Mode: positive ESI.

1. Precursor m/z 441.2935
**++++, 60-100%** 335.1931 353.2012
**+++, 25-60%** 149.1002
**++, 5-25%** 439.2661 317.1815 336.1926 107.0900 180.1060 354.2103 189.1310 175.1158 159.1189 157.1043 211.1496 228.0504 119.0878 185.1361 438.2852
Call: No confident match or formula. RT = 332 s

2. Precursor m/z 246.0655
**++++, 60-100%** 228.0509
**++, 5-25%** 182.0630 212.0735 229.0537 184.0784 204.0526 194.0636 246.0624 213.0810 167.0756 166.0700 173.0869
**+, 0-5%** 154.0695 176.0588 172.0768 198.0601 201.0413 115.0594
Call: Not annotated. RT = 269 s

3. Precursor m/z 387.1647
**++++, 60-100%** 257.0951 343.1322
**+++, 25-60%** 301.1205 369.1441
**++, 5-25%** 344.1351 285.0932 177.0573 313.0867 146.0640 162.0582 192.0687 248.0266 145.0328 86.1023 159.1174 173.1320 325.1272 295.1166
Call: Candidate ion formulas, none certain: C20H24FN4OS+, score 0.83. If right, neutral C20H23FN4OS, [M+H]+. Assuming C20H24FN4OS+: fragments: 343.1322 C19H20FN2OS+, 301.1205 C17H18FN2S+, 177.0573 C8H6FN4+, 173.1320 C13H17+, 146.0640 C6H12NOS+. RT = 195 s

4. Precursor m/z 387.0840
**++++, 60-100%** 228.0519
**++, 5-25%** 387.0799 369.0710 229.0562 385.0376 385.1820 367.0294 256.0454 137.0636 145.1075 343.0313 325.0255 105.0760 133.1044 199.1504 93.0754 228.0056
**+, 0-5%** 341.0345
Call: Candidate ion formulas, none certain: C16H14F3N2O6+, score 0.34; C16H17F2N2O5S+, score 0.11. RT = 267 s

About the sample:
Sample origin: Mus musculus
Mass spectrometer: impact
Study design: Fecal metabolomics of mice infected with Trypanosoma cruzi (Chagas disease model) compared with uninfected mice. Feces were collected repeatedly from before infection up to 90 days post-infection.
Health: Chagas disease (infected)
Extract: 50% methanol
Treatment: Trypanosoma cruzi infection (CL+Luc)
Time: day 64 post-infection
Method: LC-MS C18 positive ESI, maXis Impact
Infection phase: post
Material: feces
Latitude and longitude as deposited: 32.84 N, 117.26 W
Keywords: Chagas, fecal, Trypanosoma cruzi
